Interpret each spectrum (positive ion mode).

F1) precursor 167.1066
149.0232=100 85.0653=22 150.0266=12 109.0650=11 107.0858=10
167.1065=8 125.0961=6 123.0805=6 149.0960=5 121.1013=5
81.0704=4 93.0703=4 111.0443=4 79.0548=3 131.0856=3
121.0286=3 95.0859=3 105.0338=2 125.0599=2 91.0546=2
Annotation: Ion formula C10H15O2+; adduct and structure open. Much of the strong signal is not assigned to this ion. RT 2.7 min.

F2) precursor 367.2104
367.2097=100 [C18H32NaO6+ precursor] 149.0233=31 99.0444=22 [C5H7O2+] 236.1391=21 123.0806=12
349.2056=12 109.0651=11 [C7H9O+] 125.0962=9 141.0909=9 [C8H13O2+] 139.0753=9 [C8H11O2+]
95.0860=9 [C7H11+] 93.0703=8 [C7H9+] 218.1285=8 165.0908=8 [C10H13O2+] 95.0496=8 [C6H7O+]
97.0652=8 [C6H9O+] 113.0600=8 [C6H9O2+] 315.0857=8 149.0960=7 [C10H13O+] 309.1726=7
125.0599=7 [C7H9O2+] 135.0805=7 [C9H11O+] 99.0809=7 [C6H11O+] 183.1014=7 [C10H15O3+ (loss of C8H17NaO3)] 107.0859=7 [C8H11+]
85.0662=6 167.1066=6 [C10H15O2+] 119.0856=6 [C9H11+]
Annotation: Best ion formula, uncertain: C18H32NaO6+. Confidence 0.59. RT 2.7 min.

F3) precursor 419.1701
330.1094=100 [C18H18O6+•] 315.0859=59 [C17H15O6+ (loss of C5H12O2)] 167.0702=49 [C9H11O3+] 205.0858=27 [C12H13O3+] 331.1132=27
217.0858=24 [C13H13O3+] 173.0596=18 [C11H9O2+] 383.1486=13 [C22H23O6+ (loss of 2 H2O)] 316.0896=13 247.0964=11 [C14H15O4+ (loss of C8H12O4)]
343.1168=9 [C19H19O6+ (loss of C3H8O2)] 351.1223=9 [C21H19O5+ (loss of CH8O3)] 107.0494=8 [C7H7O+] 211.1692=8 145.0647=7 [C10H9O+]
168.0736=7 149.0234=6 159.0804=6 [C11H11O+] 291.1009=6 [C19H15O3+ (loss of C3H12O5)] 187.0754=6 [C12H11O2+]
269.0802=5 [C16H13O4+ (loss of C6H14O4)] 323.1271=5 [C20H19O4+ (loss of C2H8O4)] 190.0624=5 218.0895=5 401.1596=5 [C22H25O7+ (loss of H2O)]
206.0895=5 135.1167=5 [C10H15+] 95.0495=4 [C6H7O+]
Annotation: Likely syringaresinol, COc1cc(C2OCC3C(c4cc(OC)c(O)c(OC)c4)OCC23)cc(OC)c1O or a close isomer (C22H26O8, [M+H]+). Confidence 0.79. RT 2.8 min.
Possible structures for C22H26O8 [M+H]+ (probability): syringaresinol, COc1cc(C2OCC3C(c4cc(OC)c(O)c(OC)c4)OCC23)cc(OC)c1O 46%; none of these 54%

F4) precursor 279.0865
149.0233=100 113.0599=35 [C6H9O2+ (loss of C8H6O4)] 113.0963=11 150.0266=11 107.0494=7 [C7H7O+ (loss of C7H8O5)]
167.0337=6 [C8H7O4+ (loss of C6H8O2)] 131.0703=6 [C6H11O3+ (loss of C8H4O3)] 115.0756=5 [C6H11O2+ (loss of C8H4O4)] 133.0648=4 [C9H9O+ (loss of C5H6O5)] 95.0496=4 [C6H7O+ (loss of C8H8O5)]
85.0653=4 [C5H9O+ (loss of C9H6O5)] 95.0859=3 187.1116=3 147.0804=3 114.0632=3
97.0652=2
Annotation: Best ion formula, uncertain: C14H15O6+. Confidence 0.58. RT 2.8 min.

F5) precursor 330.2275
155.1065=100 [C9H15O2+ (loss of C8H17NO3)] 151.0753=73 [C9H11O2+ (loss of C8H21NO3)] 137.0597=51 [C8H9O2+ (loss of C9H23NO3)] 267.1585=43 [C15H23O4+ (loss of C2H9NO)] 183.0629=40
315.0858=30 287.1274=30 189.0909=28 95.0860=26 [C7H11+] 255.1009=26
209.1169=26 227.1065=24 137.0960=20 [C9H13O+ (loss of C8H19NO4)] 163.0751=19 [C10H11O2+ (loss of C7H21NO3)] 159.0788=18
149.0597=18 [C9H9O2+ (loss of C8H23NO3)] 285.1113=16 295.1683=16 119.0857=15 [C9H11+] 313.1808=15
189.0159=14 99.0445=14 [C5H7O2+] 109.0650=13 [C7H9O+] 156.1099=13 195.0805=13
109.1014=12 [C8H13+] 249.1532=12 253.0896=12
Annotation: C17H32NO5+; most likely C17H28O5 as [M+NH4]+. No structure assigned. A better scan would help confirm this. Confidence 0.74. RT 2.8 min.

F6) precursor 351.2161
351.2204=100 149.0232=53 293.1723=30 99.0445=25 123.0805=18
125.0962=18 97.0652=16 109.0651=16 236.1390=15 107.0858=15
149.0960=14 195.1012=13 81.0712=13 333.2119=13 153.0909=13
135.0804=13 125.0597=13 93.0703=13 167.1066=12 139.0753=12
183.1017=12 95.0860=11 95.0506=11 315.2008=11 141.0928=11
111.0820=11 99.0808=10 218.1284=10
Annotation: By mass alone: 149.0960 C10H13O+, 135.0804 C9H11O+, 125.0597 C7H9O2+, 109.0651 C7H9O+, 107.0858 C8H11+, 99.0808 C6H11O+, 99.0445 C5H7O2+, 97.0652 C6H9O+, 95.0860 C7H11+, 93.0703 C7H9+. Formula: undetermined. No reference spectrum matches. RT 2.8 min.

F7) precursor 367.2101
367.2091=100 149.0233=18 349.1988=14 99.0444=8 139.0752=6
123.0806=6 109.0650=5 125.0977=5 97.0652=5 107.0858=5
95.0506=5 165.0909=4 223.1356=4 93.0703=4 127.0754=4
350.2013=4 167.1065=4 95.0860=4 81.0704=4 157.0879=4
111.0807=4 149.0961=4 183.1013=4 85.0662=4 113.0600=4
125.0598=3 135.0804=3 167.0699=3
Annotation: Precursor loses H2O to 349.1988. By mass alone: 149.0961 C10H13O+, 135.0804 C9H11O+, 127.0754 C7H11O2+, 125.0598 C7H9O2+, 113.0600 C6H9O2+, 111.0807 C7H11O+, 109.0650 C7H9O+, 107.0858 C8H11+, 99.0444 C5H7O2+, 97.0652 C6H9O+, 95.0860 C7H11+, 93.0703 C7H9+, 81.0704 C6H9+. Formula: undetermined. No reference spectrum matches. RT 2.8 min.

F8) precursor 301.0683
301.0680=100 [C14H14NaO6+ precursor] 153.0521=37 [C6H10NaO3+ (loss of C8H4O3)] 267.1588=25 209.1169=16 249.1484=13
107.0494=6 [C7H7O+ (loss of C7H7NaO5)] 189.0157=6 [C8H6NaO4+ (loss of C6H8O2)] 99.0444=4 [C5H7O2+] 149.0232=4 231.1378=4
108.0527=3 97.0652=3 [C6H9O+] 111.0807=3 [C7H11O+ (loss of C7H3NaO5)] 163.1116=3 181.1221=3
125.0961=3 207.1376=3 123.0805=3 154.0554=3 191.1066=3
167.1065=3 285.0731=3 137.0596=3 [C8H9O2+ (loss of C6H5NaO4)] 267.1940=2 141.0910=2
121.1013=2 109.0649=2 [C7H9O+ (loss of C7H5NaO5)] 189.1273=2
Annotation: C14H14NaO6+; most likely C14H14O6 as [M+Na]+. No structure assigned. A better scan would help confirm this. Confidence 0.72. RT 2.8 min.

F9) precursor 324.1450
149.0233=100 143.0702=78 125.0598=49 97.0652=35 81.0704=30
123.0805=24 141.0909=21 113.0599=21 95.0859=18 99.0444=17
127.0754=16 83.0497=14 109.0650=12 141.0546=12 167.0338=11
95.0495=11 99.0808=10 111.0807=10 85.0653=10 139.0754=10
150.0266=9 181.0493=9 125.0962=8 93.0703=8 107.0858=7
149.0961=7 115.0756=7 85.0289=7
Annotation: Ranked ion formulas (unconfirmed): C16H22NO6+, score 0.63. Under C16H22NO6+: main product ions: 181.0493 C9H9O4+, 167.0338 C8H7O4+, 149.0961 C10H13O+, 143.0702 C7H11O3+, 141.0909 C8H13O2+, 141.0546 C7H9O3+, 139.0754 C8H11O2+, 127.0754 C7H11O2+, 125.0598 C7H9O2+, 115.0756 C6H11O2+, 113.0599 C6H9O2+, 111.0807 C7H11O+, 109.0650 C7H9O+, 107.0858 C8H11+, 99.0808 C6H11O+, 99.0444 C5H7O2+, 97.0652 C6H9O+, 95.0859 C7H11+, 95.0495 C6H7O+, 93.0703 C7H9+, 85.0653 C5H9O+, 85.0289 C4H5O2+, 83.0497 C5H7O+, 81.0704 C6H9+. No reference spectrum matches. RT 2.8 min.

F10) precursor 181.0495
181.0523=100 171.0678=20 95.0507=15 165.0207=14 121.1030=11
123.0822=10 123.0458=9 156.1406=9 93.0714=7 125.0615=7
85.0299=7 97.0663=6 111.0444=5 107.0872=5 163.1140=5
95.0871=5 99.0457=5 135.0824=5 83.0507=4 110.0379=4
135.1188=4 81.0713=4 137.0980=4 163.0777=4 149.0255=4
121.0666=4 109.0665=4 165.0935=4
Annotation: By mass alone: 111.0444 C6H7O2+. Formula: undetermined. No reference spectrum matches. RT 2.9 min.

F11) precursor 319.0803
167.0338=100 [C8H7O4+ (loss of C8H8O3)] 149.0233=88 176.1181=68 155.0701=46 [C8H11O3+ (loss of C8H4O4)] 109.0651=40 [C7H9O+]
95.0496=36 [C6H7O+] 220.1079=32 81.0704=26 [C6H9+] 113.0599=24 [C6H9O2+] 127.0754=24
147.0439=23 [C9H7O2+ (loss of C7H8O5)] 97.0652=22 [C6H9O+] 99.0444=21 [C5H7O2+] 319.0836=21 [C16H15O7+ precursor] 174.1025=19
123.0441=18 [C7H7O2+ (loss of C9H8O5)] 165.0546=17 [C9H9O3+ (loss of C7H6O4)] 153.0909=16 125.0598=15 [C7H9O2+ (loss of C9H6O5)] 93.0703=15 [C7H9+]
177.0545=14 [C10H9O3+ (loss of C6H6O4)] 85.0653=14 [C5H9O+] 111.0806=14 153.0546=14 [C8H9O3+ (loss of C8H6O4)] 177.1245=13
83.0497=13 [C5H7O+] 107.0494=13 [C7H7O+] 137.0596=12 [C8H9O2+ (loss of C8H6O5)]
Annotation: Best ion formula, uncertain: C16H15O7+. Confidence 0.81. RT 2.9 min.

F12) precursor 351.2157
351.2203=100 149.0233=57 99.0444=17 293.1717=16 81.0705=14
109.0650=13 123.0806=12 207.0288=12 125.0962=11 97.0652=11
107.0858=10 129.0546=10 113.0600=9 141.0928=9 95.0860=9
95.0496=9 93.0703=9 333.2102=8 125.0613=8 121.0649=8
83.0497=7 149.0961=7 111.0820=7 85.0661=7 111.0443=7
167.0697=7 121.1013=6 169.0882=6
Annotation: By mass alone: 149.0961 C10H13O+, 129.0546 C6H9O3+, 121.1013 C9H13+, 121.0649 C8H9O+, 113.0600 C6H9O2+, 111.0443 C6H7O2+, 109.0650 C7H9O+, 107.0858 C8H11+, 99.0444 C5H7O2+, 97.0652 C6H9O+, 95.0860 C7H11+, 95.0496 C6H7O+, 93.0703 C7H9+, 83.0497 C5H7O+, 81.0705 C6H9+. Ranked ion formulas (unconfirmed): C20H31O5+, score 0.48. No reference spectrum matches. RT 2.9 min.

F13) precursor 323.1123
157.0858=100 [C8H13O3+ (loss of C8H6O4)] 149.0233=50 139.0753=42 [C8H11O2+ (loss of C8H8O5)] 111.0807=33 [C7H11O+] 95.0859=20 [C7H11+]
93.0703=15 [C7H9+] 141.0545=12 [C7H9O3+ (loss of C9H10O4)] 99.0444=12 [C5H7O2+] 158.0892=11 97.0652=10 [C6H9O+]
141.0908=8 [C8H13O2+ (loss of C8H6O5)] 113.0599=6 [C6H9O2+] 181.0494=5 [C9H9O4+ (loss of C7H10O3)] 123.0806=5 95.0495=5 [C6H7O+]
140.0786=4 150.0266=4 159.0653=4 [C7H11O4+ (loss of C9H8O3)] 81.0704=4 121.0649=4
167.0338=3 112.0840=3 165.0180=2 109.0650=2 85.0653=2
Annotation: C16H19O7+; most likely C16H18O7 as [M+H]+. No structure assigned. Confidence 0.85. RT 3.0 min.
Possible structures for C16H18O7 [M+H]+ (probability): 2-(5-carboxy-2-ethyl-4-oxopentoxy)carbonylbenzoic acid, CCC(COC(=O)c1ccccc1C(=O)O)CC(=O)CC(=O)O 11%; none of these 89%

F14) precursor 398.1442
113.0599=100 [C6H9O2+] 149.0233=78 103.0393=32 [C4H7O3+] 85.0289=29 [C4H5O2+] 251.0547=14 [C12H11O6+ (loss of C6H13NO3)]
95.0496=12 [C6H7O+] 125.0961=11 99.0445=9 [C5H7O2+] 233.0440=9 [C12H9O5+ (loss of C6H15NO4)] 85.0653=9 [C5H9O+]
97.0652=8 [C6H9O+] 207.0286=7 [C10H7O5+ (loss of C8H17NO4)] 141.0909=7 [C8H13O2+] 114.0631=7 279.0859=7 [C14H15O6+ (loss of C4H9NO3)]
150.0268=6 123.0805=6 139.0754=6 [C8H11O2+] 129.0547=6 [C6H9O3+] 111.0807=5 [C7H11O+]
209.1168=5 [C12H17O3+ (loss of C6H7NO6)] 107.0858=5 [C8H11+] 109.0651=5 [C7H9O+] 167.0336=5 [C8H7O4+] 81.0704=5 [C6H9+]
127.1119=5 [C8H15O+] 215.0906=5 [C10H15O5+ (loss of C8H9NO4)] 83.0497=4 [C5H7O+]
Annotation: Best ion formula, uncertain: C18H24NO9+. Confidence 0.80. RT 3.0 min.

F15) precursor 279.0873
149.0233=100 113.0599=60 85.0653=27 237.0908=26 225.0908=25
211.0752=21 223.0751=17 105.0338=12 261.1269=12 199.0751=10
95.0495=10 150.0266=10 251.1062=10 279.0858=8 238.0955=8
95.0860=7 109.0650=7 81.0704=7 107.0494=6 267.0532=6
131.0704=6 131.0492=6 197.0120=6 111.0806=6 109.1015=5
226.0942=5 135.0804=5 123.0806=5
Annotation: By mass alone: 131.0704 C6H11O3+, 113.0599 C6H9O2+, 111.0806 C7H11O+, 109.1015 C8H13+, 109.0650 C7H9O+, 107.0494 C7H7O+, 95.0860 C7H11+, 95.0495 C6H7O+, 85.0653 C5H9O+, 81.0704 C6H9+. Ranked ion formulas (unconfirmed): C14H15O6+, score 0.12. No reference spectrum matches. RT 3.0 min.

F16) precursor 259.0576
259.0575=100 [C12H12NaO5+ precursor] 111.0419=20 [C4H8NaO2+ (loss of C8H4O3)] 113.0599=18 [C6H9O2+ (loss of C6H3NaO3)] 85.0653=13 [C5H9O+ (loss of C7H3NaO4)] 149.0233=9
95.0496=6 [C6H7O+ (loss of C6H5NaO4)] 225.1482=5 171.0052=3 85.0289=3 [C4H5O2+ (loss of C8H7NaO3)] 95.0860=3
207.1378=2 197.1533=2 83.0496=2 [C5H7O+ (loss of C7H5NaO4)] 99.0444=1 [C5H7O2+ (loss of C7H5NaO3)] 81.0704=1 [C6H9+ (loss of C6H3NaO5)]
121.1013=1 112.0454=1 123.0805=1 139.0753=1 [C8H11O2+ (loss of C4HNaO3)] 107.0859=1 [C8H11+ (loss of C4HNaO5)]
93.0702=1 [C7H9+ (loss of C5H3NaO5)] 97.0654=1 [C6H9O+ (loss of C6H3NaO4)] 183.1020=1 111.0808=1 119.0858=1 [C9H11+ (loss of C3HNaO5)]
125.0963=1 109.1015=1 223.1332=1
Annotation: C12H12NaO5+; most likely C12H12O5 as [M+Na]+. No structure assigned. Confidence 0.76. RT 3.0 min.

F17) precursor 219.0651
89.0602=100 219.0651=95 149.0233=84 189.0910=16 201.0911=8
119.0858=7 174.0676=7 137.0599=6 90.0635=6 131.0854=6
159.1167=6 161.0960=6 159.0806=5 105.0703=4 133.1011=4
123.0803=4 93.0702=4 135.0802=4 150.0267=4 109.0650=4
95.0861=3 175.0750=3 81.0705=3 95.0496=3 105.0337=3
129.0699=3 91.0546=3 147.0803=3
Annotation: Ion formula C12H11O4+; adduct and structure open. RT 3.0 min.

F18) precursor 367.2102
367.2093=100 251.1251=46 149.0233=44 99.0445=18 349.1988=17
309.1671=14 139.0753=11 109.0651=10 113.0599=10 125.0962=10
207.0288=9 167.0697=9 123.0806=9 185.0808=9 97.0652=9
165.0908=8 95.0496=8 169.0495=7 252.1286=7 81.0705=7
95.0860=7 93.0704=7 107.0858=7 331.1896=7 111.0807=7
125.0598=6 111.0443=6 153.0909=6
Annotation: Reads as magnesium adduct ion (MgC16H36O5Cl+). Confidence 0.67. RT 3.0 min.

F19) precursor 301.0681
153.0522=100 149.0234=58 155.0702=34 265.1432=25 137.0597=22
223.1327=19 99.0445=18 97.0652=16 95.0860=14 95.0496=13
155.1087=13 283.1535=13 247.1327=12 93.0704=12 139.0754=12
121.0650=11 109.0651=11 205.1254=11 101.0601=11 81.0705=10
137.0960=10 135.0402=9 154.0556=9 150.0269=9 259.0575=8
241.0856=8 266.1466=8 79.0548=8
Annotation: By mass alone: 155.0702 C8H11O3+, 121.0650 C8H9O+, 109.0651 C7H9O+, 101.0601 C5H9O2+, 99.0445 C5H7O2+, 97.0652 C6H9O+, 95.0860 C7H11+, 95.0496 C6H7O+, 93.0704 C7H9+, 81.0705 C6H9+, 79.0548 C6H7+. Ranked ion formulas (unconfirmed): C14H14NaO6+, score 0.12. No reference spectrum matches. RT 3.1 min.

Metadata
Source given for the study: Bike
MS platform: Q Exactive
Study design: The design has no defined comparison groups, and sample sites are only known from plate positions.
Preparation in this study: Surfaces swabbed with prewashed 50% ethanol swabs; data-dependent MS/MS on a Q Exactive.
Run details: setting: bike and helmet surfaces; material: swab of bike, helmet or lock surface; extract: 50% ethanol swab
Title: Wide MS Course Human Habitat Group 1
MassIVE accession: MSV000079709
